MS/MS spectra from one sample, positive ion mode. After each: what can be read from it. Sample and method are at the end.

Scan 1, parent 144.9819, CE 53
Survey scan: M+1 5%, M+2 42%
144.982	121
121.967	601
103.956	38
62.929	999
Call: Likely inorganic or metal-containing ion. Observed at 28.1 min.

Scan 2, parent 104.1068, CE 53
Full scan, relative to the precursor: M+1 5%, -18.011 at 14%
104.107	999	precursor
60.081	315	C3H10N+
59.073	25
58.066	160	C3H8N+
Call: Tentatively Choline, C[N+](C)(C)CCO (C5H14NO, [M]+). Observed at 27.9 min.
Candidates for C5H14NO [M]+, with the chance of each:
- Choline, C[N+](C)(C)CCO: 67%
- none of these: 33%

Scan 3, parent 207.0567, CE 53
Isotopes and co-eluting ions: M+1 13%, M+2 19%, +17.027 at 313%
207.057	225	precursor
165.010	202
125.016	999	C7H6Cl+
75.106	157
Call: Ion formula C12H12ClO+; adduct and structure open. A better scan would help confirm this. Observed at 27.9 min.

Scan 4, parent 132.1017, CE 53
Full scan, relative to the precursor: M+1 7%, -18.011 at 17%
108.913	171
86.097	999	C5H12N+
84.478	137
73.302	146
69.070	215	C5H9+
Call: C6H14NO2+; most likely C6H13NO2 as [M+H]+. No structure assigned. Observed at 27.9 min.
Candidates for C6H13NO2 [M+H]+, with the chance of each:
- Isoleucine, CCC(C)C(N)C(=O)O: 30%
- Leucine, CC(C)CC(N)C(=O)O: 11%
- Norleucine, CCCCC(N)C(=O)O: 4%
- none of these: 55%

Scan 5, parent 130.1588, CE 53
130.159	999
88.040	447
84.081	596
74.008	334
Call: Ion formula C8H20N+; adduct and structure open. Much of the strong signal is not assigned to this ion. The spectrum may be mixed. Observed at 27.9 min.

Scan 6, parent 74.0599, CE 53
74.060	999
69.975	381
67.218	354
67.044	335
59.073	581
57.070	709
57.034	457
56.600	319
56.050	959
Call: Tentative composition C3H8NO+. A better scan would help confirm this. The spectrum may be mixed. Observed at 27.8 min.

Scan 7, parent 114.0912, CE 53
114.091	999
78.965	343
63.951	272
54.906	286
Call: Ion formula C6H12NO+; adduct and structure open. The spectrum may be mixed. Observed at 28.0 min.

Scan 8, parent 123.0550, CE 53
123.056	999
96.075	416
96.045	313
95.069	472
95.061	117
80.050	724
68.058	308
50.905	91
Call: Best structure, with high confidence: Nicotinamide, NC(=O)c1cccnc1 (C6H6N2O, [M+H]+). The spectrum may be mixed. Observed at 28.0 min.

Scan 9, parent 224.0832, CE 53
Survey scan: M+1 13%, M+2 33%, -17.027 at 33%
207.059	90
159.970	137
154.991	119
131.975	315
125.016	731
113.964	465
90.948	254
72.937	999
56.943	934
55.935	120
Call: No confident match or formula. Observed at 28.0 min.

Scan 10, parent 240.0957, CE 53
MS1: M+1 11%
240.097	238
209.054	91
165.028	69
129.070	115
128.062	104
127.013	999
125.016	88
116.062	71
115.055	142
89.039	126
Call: Ion formula C13H17ClNO+; adduct and structure open. What was isolated is the M+2 isotope of that ion. Observed at 28.1 min.

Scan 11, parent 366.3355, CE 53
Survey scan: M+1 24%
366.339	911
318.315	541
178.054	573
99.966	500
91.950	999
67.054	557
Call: Ion formula C23H44NO2+; adduct and structure open. A better scan would help confirm this. Much of the strong signal is not assigned to this ion. Observed at 27.8 min.

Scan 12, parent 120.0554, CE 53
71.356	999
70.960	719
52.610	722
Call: Tentative composition C6H6N3+. A better scan would help confirm this. Much of the strong signal is not assigned to this ion. Observed at 27.9 min.

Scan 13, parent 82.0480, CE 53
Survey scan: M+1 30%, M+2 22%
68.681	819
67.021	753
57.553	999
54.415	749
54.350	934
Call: Tentative composition C4H5N2+. What was isolated is the M+1 isotope of that ion. Observed at 28.0 min.

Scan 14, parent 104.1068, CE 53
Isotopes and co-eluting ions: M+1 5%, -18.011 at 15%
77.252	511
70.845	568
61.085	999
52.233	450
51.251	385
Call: Ion formula C5H14NO+; adduct and structure open. A better scan would help confirm this. Much of the strong signal is not assigned to this ion. Observed at 28.0 min.

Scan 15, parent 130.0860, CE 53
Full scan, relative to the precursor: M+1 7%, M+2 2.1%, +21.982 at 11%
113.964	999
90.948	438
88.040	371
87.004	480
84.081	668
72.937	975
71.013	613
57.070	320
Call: C6H12NO2+; most likely C6H11NO2 as [M+H]+. No structure assigned. Observed at 28.0 min.

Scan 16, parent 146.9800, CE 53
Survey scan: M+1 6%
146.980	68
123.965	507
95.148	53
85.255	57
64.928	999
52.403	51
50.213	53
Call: Likely inorganic or metal-containing ion. Observed at 27.8 min.

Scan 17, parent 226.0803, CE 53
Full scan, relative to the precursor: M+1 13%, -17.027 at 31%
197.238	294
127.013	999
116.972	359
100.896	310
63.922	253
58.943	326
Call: Ion formula C12H15ClNO+; adduct and structure open. What was isolated is the M+2 isotope of that ion. Observed at 27.9 min.

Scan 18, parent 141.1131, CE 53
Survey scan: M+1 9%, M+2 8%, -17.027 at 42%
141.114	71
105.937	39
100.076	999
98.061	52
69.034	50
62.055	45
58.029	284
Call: Tentative composition C6H13N4+. Much of the strong signal is not assigned to this ion. Observed at 28.0 min.

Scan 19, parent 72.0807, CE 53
72.081	999	precursor
62.896	65
57.058	396
55.055	669	C4H7+
Call: C4H10N+; most likely C4H9N as [M+H]+. No structure assigned. Observed at 28.1 min.
Candidates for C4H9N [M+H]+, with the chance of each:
- Pyrrolidine, C1CCNC1: 26%
- none of these: 74%

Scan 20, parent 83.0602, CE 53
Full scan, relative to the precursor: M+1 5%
60.325	308
56.050	999	C3H6N+
Call: C4H7N2+; most likely C4H6N2 as [M+H]+. No structure assigned. A better scan would help confirm this. Observed at 27.9 min.
Candidates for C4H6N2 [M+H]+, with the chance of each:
- Fomepizole, Cc1cn[nH]c1: 34%
- 4-methylimidazole, Cc1cnc[nH]1: 6%
- none of these: 60%

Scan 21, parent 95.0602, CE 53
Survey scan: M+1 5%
54.034	999	C3H4N+
Call: Ion formula C5H7N2+; adduct and structure open. Observed at 27.8 min.

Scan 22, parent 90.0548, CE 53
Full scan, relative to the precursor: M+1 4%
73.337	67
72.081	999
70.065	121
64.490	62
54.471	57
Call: Ion formula C3H8NO2+; adduct and structure open. Much of the strong signal is not assigned to this ion. Observed at 28.1 min.

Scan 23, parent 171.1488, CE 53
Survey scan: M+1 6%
171.150	241	precursor
83.086	187	C6H11+
72.045	999	C3H6NO+
69.935	176
55.055	643	C4H7+
Call: C9H19N2O+; most likely C9H18N2O as [M+H]+. No structure assigned. Likely class: Organic carbonic acids and derivatives. Observed at 28.0 min.
Candidates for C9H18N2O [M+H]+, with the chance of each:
- 3-Cyclohexyl-1,1-dimethylurea, CN(C)C(=O)NC1CCCCC1: 28%
- 1-Cyclohexyl-3-ethylurea, CCNC(=O)NC1CCCCC1: 11%
- none of these: 61%

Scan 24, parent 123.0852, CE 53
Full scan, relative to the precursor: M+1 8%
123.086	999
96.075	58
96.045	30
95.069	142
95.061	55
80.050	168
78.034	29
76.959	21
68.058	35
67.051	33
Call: Precursor loses HCN to 96.075. Observed at 28.0 min.

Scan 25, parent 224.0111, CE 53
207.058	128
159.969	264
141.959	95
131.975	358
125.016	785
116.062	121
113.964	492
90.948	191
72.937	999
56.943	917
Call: Unknown. The spectrum may be mixed. Observed at 27.8 min.

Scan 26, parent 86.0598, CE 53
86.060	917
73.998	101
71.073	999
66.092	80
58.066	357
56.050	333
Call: C4H8NO+; most likely C4H7NO as [M+H]+. No structure assigned. The spectrum may be mixed. Observed at 28.0 min.

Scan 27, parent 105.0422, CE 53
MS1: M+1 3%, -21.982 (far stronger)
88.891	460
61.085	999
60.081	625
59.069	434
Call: Ion formula C4H6N2Na+; adduct and structure open. Another ion of the same compound would help confirm this. Observed at 28.1 min.

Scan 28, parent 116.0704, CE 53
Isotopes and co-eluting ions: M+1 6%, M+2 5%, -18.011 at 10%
116.071	86	precursor
102.916	54
88.040	179	C3H6NO2+
71.013	318	C3H3O2+
70.065	999	C4H8N+
Call: Tentatively Proline, O=C(O)C1CCCN1 (C5H9NO2, [M+H]+). Likely class: Carboxylic acids and derivatives. Observed at 27.8 min.
Candidates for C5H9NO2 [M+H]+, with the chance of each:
- Proline, O=C(O)C1CCCN1: 59%
- none of these: 41%

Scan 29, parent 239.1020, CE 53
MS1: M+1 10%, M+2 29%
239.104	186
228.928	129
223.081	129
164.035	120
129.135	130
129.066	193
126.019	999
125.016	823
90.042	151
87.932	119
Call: Ion formula C13H17ClNO+; adduct and structure open. What was isolated is the M+1 isotope of that ion. Observed at 28.0 min.

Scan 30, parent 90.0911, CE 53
90.092	516	precursor
86.004	62
72.081	999	C4H10N+
70.066	123
Call: C4H12NO+; most likely C4H11NO as [M+H]+. No structure assigned. The spectrum may be mixed. Observed at 28.0 min.
Candidates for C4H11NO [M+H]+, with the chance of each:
- Dimethylethanolamine, CN(C)CCO: 41%
- 2-(ethylamino)ethanol, CCNCCO: 10%
- N-methylpropan-1-amine oxide, CCC[NH+](C)[O-]: 8%
- none of these: 41%

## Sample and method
Organism: Rattus norvegicus
MS platform: Thermo Q Exactive Orbitrap
Sample metadata: health: control (group housed); treatment: vehicle (saline); time: 3 weeks treatment; material: serum; group: Control; chromatography: HILIC; SeQuant ZIC-HILIC (150 x 2.1mm,5um)
Project: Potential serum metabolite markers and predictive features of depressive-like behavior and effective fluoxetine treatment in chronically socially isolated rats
